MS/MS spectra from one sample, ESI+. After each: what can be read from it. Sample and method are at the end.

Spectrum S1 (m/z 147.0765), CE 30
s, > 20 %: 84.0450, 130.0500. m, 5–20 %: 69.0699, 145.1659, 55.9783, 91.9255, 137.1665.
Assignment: [M+H]+ of C5H10N2O3, probably Glutamine, NC(=O)CCC(N)C(=O)O. Confidence 0.88. Observed at 11.1 min.
Assigned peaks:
84.0450 C4H6NO+ (loss of CH5NO2)
130.0500 C5H8NO3+ (loss of NH3)
Candidates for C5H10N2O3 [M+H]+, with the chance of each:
Glutamine, NC(=O)CCC(N)C(=O)O, p=0.88
something else, p=0.12

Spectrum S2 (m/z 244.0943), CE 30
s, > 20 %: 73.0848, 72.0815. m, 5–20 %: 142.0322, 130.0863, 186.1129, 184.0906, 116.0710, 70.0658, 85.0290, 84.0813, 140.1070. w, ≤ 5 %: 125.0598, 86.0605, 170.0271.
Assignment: Ion formula probably C7H19NO6P+. A better scan would help confirm this. Much of the strong signal is not assigned to this ion. Observed at 11.2 min.

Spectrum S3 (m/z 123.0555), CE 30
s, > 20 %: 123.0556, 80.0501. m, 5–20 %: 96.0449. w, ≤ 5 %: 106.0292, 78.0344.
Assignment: Tentatively Nicotinamide, NC(=O)c1cccnc1 (C6H6N2O, [M+H]+). Class: Pyridines and derivatives. Confidence 0.65. Observed at 11.2 min.
Assigned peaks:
78.0344 C5H4N+ (loss of CH3NO)
80.0501 C5H6N+ (loss of HNCO)
96.0449 C5H6NO+ (loss of HCN)
106.0292 C6H4NO+ (loss of NH3)
123.0556 C6H7N2O+ (precursor)
Candidates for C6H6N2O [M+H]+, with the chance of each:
Nicotinamide, NC(=O)c1cccnc1, p=0.65
something else, p=0.35

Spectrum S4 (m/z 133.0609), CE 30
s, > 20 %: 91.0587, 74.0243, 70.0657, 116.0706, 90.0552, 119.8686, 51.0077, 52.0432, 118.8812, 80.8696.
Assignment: Ion formula probably C4H9N2O3+. The spectrum may be mixed. Observed at 11.1 min.

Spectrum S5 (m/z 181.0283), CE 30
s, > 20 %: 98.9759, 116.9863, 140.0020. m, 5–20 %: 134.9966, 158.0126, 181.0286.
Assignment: Likely calcium adduct ion: CaC6H9N2O2+. Confidence 0.89. Observed at 11.2 min.

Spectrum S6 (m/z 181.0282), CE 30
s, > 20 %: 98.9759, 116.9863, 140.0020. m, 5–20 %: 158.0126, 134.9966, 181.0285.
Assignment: Likely calcium adduct ion: CaC6H9N2O2+. Confidence 0.89. Observed at 11.3 min.

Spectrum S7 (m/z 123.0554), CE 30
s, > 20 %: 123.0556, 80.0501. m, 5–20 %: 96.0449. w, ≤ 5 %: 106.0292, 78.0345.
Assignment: Tentatively Nicotinamide, NC(=O)c1cccnc1 (C6H6N2O, [M+H]+). Class: Pyridines and derivatives. Confidence 0.65. Observed at 11.3 min.
Assigned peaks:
78.0345 C5H4N+ (loss of CH3NO)
80.0501 C5H6N+ (loss of HNCO)
96.0449 C5H6NO+ (loss of HCN)
106.0292 C6H4NO+ (loss of NH3)
123.0556 C6H7N2O+ (precursor)
Candidates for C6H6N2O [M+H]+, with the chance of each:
Nicotinamide, NC(=O)c1cccnc1, p=0.65
something else, p=0.35

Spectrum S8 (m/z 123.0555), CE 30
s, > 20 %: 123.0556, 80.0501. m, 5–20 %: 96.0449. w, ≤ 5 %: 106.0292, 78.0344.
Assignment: Tentatively Nicotinamide, NC(=O)c1cccnc1 (C6H6N2O, [M+H]+). Confidence 0.65. Observed at 11.1 min.
Assigned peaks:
78.0344 C5H4N+ (loss of CH3NO)
80.0501 C5H6N+ (loss of HNCO)
96.0449 C5H6NO+ (loss of HCN)
106.0292 C6H4NO+ (loss of NH3)
123.0556 C6H7N2O+ (precursor)
Candidates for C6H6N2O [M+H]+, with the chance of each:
Nicotinamide, NC(=O)c1cccnc1, p=0.65
something else, p=0.35

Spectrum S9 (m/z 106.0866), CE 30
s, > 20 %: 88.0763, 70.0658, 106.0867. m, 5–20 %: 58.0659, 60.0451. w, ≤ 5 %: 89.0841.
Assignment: [M+H]+ of C4H11NO2; probably Diethanolamine, OCCNCCO or a near isomer. Confidence 0.87. Observed at 11.1 min.
Assigned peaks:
58.0659 C3H8N+ (loss of CH4O2)
60.0451 C2H6NO+ (loss of C2H6O)
70.0658 C4H8N+ (loss of 2 H2O)
88.0763 C4H10NO+ (loss of H2O)
106.0867 C4H12NO2+ (precursor)
Candidates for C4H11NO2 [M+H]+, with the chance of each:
Diethanolamine, OCCNCCO, p=0.46
something else, p=0.54

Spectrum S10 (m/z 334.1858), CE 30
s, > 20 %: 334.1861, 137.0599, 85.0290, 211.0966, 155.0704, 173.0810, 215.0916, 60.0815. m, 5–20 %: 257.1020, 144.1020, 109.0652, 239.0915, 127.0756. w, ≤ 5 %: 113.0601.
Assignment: Likely the lipid CAR 8:1;O3 (C15H27NO7, [M+H]+). Confidence 0.77. Observed at 11.1 min.
Assigned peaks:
60.0815 C3H10N+
85.0290 C4H5O2+
109.0652 C7H9O+
127.0756 C7H11O2+
137.0599 C8H9O2+
144.1020 C7H14NO2+
155.0704 C8H11O3+
173.0810 C8H13O4+
215.0916 C10H15O5+
239.0915 C12H15O5+ (loss of C3H13NO2)
257.1020 C12H17O6+ (loss of C3H11NO)
334.1861 C15H28NO7+ (precursor)

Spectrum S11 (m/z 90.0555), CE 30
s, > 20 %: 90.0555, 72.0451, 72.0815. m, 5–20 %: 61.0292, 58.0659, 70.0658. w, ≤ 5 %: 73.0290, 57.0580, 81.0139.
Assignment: C3H8NO2+; most likely C3H7NO2 as [M+H]+. No structure assigned. Confidence 0.74. Observed at 11.1 min.
Assigned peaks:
61.0292 C2H5O2+ (loss of CH3N)
72.0451 C3H6NO+ (loss of H2O)
73.0290 C3H5O2+ (loss of NH3)
90.0555 C3H8NO2+ (precursor)
Candidates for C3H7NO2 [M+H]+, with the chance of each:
Alanine, CC(N)C(=O)O, p=0.18
1-amino-1-hydroxypropan-2-one, CC(=O)C(N)O, p=0.06
Lactamide, CC(O)C(N)=O, p=0.03
something else, p=0.73

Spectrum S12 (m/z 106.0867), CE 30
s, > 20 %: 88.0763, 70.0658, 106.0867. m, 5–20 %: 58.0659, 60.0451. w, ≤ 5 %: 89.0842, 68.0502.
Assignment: [M+H]+ of C4H11NO2; probably Diethanolamine, OCCNCCO or a near isomer. Confidence 0.87. Observed at 11.1 min.
Assigned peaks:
58.0659 C3H8N+ (loss of CH4O2)
60.0451 C2H6NO+ (loss of C2H6O)
70.0658 C4H8N+ (loss of 2 H2O)
88.0763 C4H10NO+ (loss of H2O)
106.0867 C4H12NO2+ (precursor)
Candidates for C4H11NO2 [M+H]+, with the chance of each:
Diethanolamine, OCCNCCO, p=0.46
something else, p=0.54

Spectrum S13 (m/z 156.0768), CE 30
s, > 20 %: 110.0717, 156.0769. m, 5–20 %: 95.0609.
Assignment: Tentatively histidine, NC(Cc1c[nH]cn1)C(=O)O or a related isomer (C6H9N3O2, [M+H]+). Class: Carboxylic acids and derivatives. Confidence 0.56. Observed at 11.1 min.
Assigned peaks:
95.0609 C5H7N2+ (loss of CH3NO2)
110.0717 C5H8N3+ (loss of CH2O2)
156.0769 C6H10N3O2+ (precursor)
Candidates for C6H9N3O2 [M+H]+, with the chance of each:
histidine, NC(Cc1c[nH]cn1)C(=O)O, p=0.47
something else, p=0.53

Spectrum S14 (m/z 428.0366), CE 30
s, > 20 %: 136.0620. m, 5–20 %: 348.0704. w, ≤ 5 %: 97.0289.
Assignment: Tentatively Adenosine 5'-diphosphate, Nc1ncnc2c1ncn2C1OC(COP(=O)(O)OP(=O)(O)O)C(O)C1O (C10H15N5O10P2, [M+H]+). Confidence 0.69. Observed at 11.3 min.
Assigned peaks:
136.0620 C5H6N5+
348.0704 C10H15N5O7P+ (loss of HPO3)
Candidates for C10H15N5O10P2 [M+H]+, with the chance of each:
Adenosine 5'-diphosphate, Nc1ncnc2c1ncn2C1OC(COP(=O)(O)OP(=O)(O)O)C(O)C1O, p=0.69
Adenosine 3',5'-diphosphate, Nc1ncnc2c1ncn2C1OC(COP(=O)(O)O)C(OP(=O)(O)O)C1O, p=0.05
something else, p=0.26

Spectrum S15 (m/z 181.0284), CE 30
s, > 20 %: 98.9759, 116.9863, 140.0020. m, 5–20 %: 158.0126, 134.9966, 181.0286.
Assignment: Likely calcium adduct ion: CaC6H9N2O2+. Confidence 0.89. Observed at 11.2 min.

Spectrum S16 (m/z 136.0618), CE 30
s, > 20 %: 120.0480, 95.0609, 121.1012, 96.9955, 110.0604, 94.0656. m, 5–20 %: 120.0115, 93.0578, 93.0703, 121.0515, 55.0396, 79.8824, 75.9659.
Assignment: Ion formula C5H6N5+; adduct and structure open. A better scan would help confirm this. Much of the strong signal is not assigned to this ion. Observed at 11.1 min.

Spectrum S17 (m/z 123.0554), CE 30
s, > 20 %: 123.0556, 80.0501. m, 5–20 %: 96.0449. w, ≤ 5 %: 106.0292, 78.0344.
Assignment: Tentatively Nicotinamide, NC(=O)c1cccnc1 (C6H6N2O, [M+H]+). Confidence 0.65. Observed at 11.1 min.
Assigned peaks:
78.0344 C5H4N+ (loss of CH3NO)
80.0501 C5H6N+ (loss of HNCO)
96.0449 C5H6NO+ (loss of HCN)
106.0292 C6H4NO+ (loss of NH3)
123.0556 C6H7N2O+ (precursor)
Candidates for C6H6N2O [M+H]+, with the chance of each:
Nicotinamide, NC(=O)c1cccnc1, p=0.65
something else, p=0.35

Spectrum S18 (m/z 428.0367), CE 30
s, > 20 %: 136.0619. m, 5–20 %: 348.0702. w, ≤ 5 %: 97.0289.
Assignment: Tentatively Adenosine 5'-diphosphate, Nc1ncnc2c1ncn2C1OC(COP(=O)(O)OP(=O)(O)O)C(O)C1O (C10H15N5O10P2, [M+H]+). Class: Purine nucleotides. Confidence 0.69. Observed at 11.2 min.
Assigned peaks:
136.0619 C5H6N5+
348.0702 C10H15N5O7P+ (loss of HPO3)
Candidates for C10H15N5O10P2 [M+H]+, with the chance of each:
Adenosine 5'-diphosphate, Nc1ncnc2c1ncn2C1OC(COP(=O)(O)OP(=O)(O)O)C(O)C1O, p=0.69
Adenosine 3',5'-diphosphate, Nc1ncnc2c1ncn2C1OC(COP(=O)(O)O)C(OP(=O)(O)O)C1O, p=0.05
something else, p=0.26

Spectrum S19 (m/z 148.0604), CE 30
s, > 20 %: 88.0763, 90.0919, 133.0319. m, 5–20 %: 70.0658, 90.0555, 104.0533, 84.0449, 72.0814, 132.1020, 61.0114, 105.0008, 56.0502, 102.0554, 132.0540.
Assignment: C5H10NO4+; most likely C5H9NO4 as [M+H]+. No structure assigned. Confidence 0.83. Observed at 11.1 min.
Assigned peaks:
56.0502 C3H6N+ (loss of C2H4O4)
70.0658 C4H8N+ (loss of CH2O4)
84.0449 C4H6NO+ (loss of CH2O2 + H2O)
90.0555 C3H8NO2+ (loss of C2H2O2)
102.0554 C4H8NO2+ (loss of CH2O2)
Candidates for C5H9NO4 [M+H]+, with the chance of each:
glutamic acid, NC(CCC(=O)O)C(=O)O, p=0.42
4,5-dihydroxypyrrolidine-2-carboxylic acid, O=C(O)C1CC(O)C(O)N1, p=0.06
O=C(O)C1NCC(O)C1O, p=0.04
4,4-dihydroxypyrrolidine-2-carboxylic acid, O=C(O)C1CC(O)(O)CN1, p=0.03
something else, p=0.45

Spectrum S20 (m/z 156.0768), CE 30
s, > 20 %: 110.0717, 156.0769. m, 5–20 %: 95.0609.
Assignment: Tentatively histidine, NC(Cc1c[nH]cn1)C(=O)O or a related isomer (C6H9N3O2, [M+H]+). Class: Carboxylic acids and derivatives. Confidence 0.56. Observed at 11.2 min.
Assigned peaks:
95.0609 C5H7N2+ (loss of CH3NO2)
110.0717 C5H8N3+ (loss of CH2O2)
156.0769 C6H10N3O2+ (precursor)
Candidates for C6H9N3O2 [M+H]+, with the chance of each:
histidine, NC(Cc1c[nH]cn1)C(=O)O, p=0.47
something else, p=0.53

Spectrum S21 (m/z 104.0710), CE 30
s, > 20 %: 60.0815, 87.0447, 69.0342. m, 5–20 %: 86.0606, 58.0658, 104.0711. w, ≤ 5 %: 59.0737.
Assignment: Tentatively gamma-Aminobutyric acid, NCCCC(=O)O (C4H9NO2, [M+H]+). Confidence 0.58. The spectrum may be mixed. Observed at 11.3 min.
Assigned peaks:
58.0658 C3H8N+ (loss of CH2O2)
60.0815 C3H10N+ (loss of CO2)
69.0342 C4H5O+ (loss of H2O + NH3)
86.0606 C4H8NO+ (loss of H2O)
87.0447 C4H7O2+ (loss of NH3)
104.0711 C4H10NO2+ (precursor)
Candidates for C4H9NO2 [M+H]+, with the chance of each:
gamma-Aminobutyric acid, NCCCC(=O)O, p=0.58
3-Aminobutanoic acid, CC(N)CC(=O)O, p=0.04
something else, p=0.38

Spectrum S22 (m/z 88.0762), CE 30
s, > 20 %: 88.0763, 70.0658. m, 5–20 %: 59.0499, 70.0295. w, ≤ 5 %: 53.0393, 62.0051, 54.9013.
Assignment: C4H10NO+; most likely C4H9NO as [M+H]+. No structure assigned. Confidence 0.85. Observed at 11.2 min.
Assigned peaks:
53.0393 C4H5+ (loss of H2O + NH3)
59.0499 C3H7O+ (loss of CH3N)
70.0658 C4H8N+ (loss of H2O)
88.0763 C4H10NO+ (precursor)
Candidates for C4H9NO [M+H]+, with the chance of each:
3-aminobut-3-en-2-ol, C=C(N)C(C)O, p=0.12
1-aminobut-3-en-1-ol, C=CCC(N)O, p=0.04
2-methylazetidin-2-ol, CC1(O)CCN1, p=0.04
something else, p=0.80

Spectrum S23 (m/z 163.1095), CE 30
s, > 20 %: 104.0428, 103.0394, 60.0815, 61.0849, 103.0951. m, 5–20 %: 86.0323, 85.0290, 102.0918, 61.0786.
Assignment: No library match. No formula scored well. Fragments with one fitting formula: 103.0394 C4H7O3+, 102.0918 C5H12NO+. The spectrum may be mixed. Observed at 11.2 min.

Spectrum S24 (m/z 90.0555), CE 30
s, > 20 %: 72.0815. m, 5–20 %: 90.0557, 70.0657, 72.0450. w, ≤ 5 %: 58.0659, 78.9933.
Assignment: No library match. No formula scored well. Fragments with one fitting formula: 72.0450 C3H6NO+. Observed at 11.3 min.

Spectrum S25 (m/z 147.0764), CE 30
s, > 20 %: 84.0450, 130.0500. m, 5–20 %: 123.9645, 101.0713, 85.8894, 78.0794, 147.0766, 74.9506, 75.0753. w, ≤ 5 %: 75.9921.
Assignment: [M+H]+ of C5H10N2O3, probably Glutamine, NC(=O)CCC(N)C(=O)O. Confidence 0.90. Observed at 11.2 min.
Assigned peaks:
84.0450 C4H6NO+ (loss of CH5NO2)
101.0713 C4H9N2O+ (loss of CH2O2)
130.0500 C5H8NO3+ (loss of NH3)
147.0766 C5H11N2O3+ (precursor)
Candidates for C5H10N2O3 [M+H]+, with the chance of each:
Glutamine, NC(=O)CCC(N)C(=O)O, p=0.90
something else, p=0.10

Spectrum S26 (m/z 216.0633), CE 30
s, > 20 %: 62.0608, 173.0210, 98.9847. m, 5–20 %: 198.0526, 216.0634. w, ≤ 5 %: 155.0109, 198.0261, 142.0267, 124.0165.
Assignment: [M+H]+ of C5H14NO6P, probably glycerol-3-phosphoethanolamine, NCCOP(=O)(O)OCC(O)CO. Confidence 0.87. Observed at 11.3 min.
Assigned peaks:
62.0608 C2H8NO+
98.9847 H4O4P+
155.0109 C3H8O5P+ (loss of C2H7NO)
173.0210 C3H10O6P+ (loss of C2H5N)
198.0526 C5H13NO5P+ (loss of H2O)
216.0634 C5H15NO6P+ (precursor)
Candidates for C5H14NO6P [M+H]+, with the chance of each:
glycerol-3-phosphoethanolamine, NCCOP(=O)(O)OCC(O)CO, p=0.87
something else, p=0.13

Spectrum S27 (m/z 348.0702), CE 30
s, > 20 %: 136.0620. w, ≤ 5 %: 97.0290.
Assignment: Tentatively adenosine 5'-monophosphate, Nc1ncnc2c1ncn2C1OC(COP(=O)(O)O)C(O)C1O or a related isomer (C10H14N5O7P, [M+H]+). Confidence 0.57. Observed at 11.2 min.
Assigned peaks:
97.0290 C5H5O2+
136.0620 C5H6N5+
Candidates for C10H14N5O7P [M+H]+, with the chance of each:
adenosine 5'-monophosphate, Nc1ncnc2c1ncn2C1OC(COP(=O)(O)O)C(O)C1O, p=0.44
2'-Adenylic acid, Nc1ncnc2c1ncn2C1OC(CO)C(O)C1OP(=O)(O)O, p=0.06
3'-AMP, Nc1ncnc2c1ncn2C1OC(CO)C(OP(=O)(O)O)C1O, p=0.04
Alpha-adenosine monophosphate, Nc1ncnc2ncn(C3OC(COP(=O)(O)O)C(O)C3O)c12, p=0.03
something else, p=0.43

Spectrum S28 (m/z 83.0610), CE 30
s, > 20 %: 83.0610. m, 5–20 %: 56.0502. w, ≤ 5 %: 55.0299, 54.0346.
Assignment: Ion formula probably C4H7N2+. Confidence 0.83. Observed at 11.1 min.
Assigned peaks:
54.0346 C3H4N+ (loss of CH3N)
55.0299 C2H3N2+ (loss of C2H4)
56.0502 C3H6N+ (loss of HCN)
83.0610 C4H7N2+ (precursor)
Candidates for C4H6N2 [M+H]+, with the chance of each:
Fomepizole, Cc1cn[nH]c1, p=0.32
4-methylimidazole, Cc1cnc[nH]1, p=0.12
1-Methylimidazole, Cn1ccnc1, p=0.04
2-Methylimidazole, Cc1ncc[nH]1, p=0.04
something else, p=0.48

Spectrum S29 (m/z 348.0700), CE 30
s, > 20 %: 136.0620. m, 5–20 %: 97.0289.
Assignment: Tentatively adenosine 5'-monophosphate, Nc1ncnc2c1ncn2C1OC(COP(=O)(O)O)C(O)C1O or a related isomer (C10H14N5O7P, [M+H]+). Confidence 0.62. Observed at 11.2 min.
Assigned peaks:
97.0289 C5H5O2+
136.0620 C5H6N5+
Candidates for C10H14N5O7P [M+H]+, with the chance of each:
adenosine 5'-monophosphate, Nc1ncnc2c1ncn2C1OC(COP(=O)(O)O)C(O)C1O, p=0.44
2'-Adenylic acid, Nc1ncnc2c1ncn2C1OC(CO)C(O)C1OP(=O)(O)O, p=0.08
3'-AMP, Nc1ncnc2c1ncn2C1OC(CO)C(OP(=O)(O)O)C1O, p=0.05
Alpha-adenosine monophosphate, Nc1ncnc2ncn(C3OC(COP(=O)(O)O)C(O)C3O)c12, p=0.03
something else, p=0.40

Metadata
Species: Mus musculus
MS platform: Thermo Q Exactive HF-X Orbitrap
This injection: genotype: wild type; extract: acetonitrile/methanol/water 4/4/2; method: HILIC positive mode; treatment: fed (control); material: Liver; chromatography: HILIC; Merck ZIC-HILIC (2.1x100 mm, 3.5 μm)
Study: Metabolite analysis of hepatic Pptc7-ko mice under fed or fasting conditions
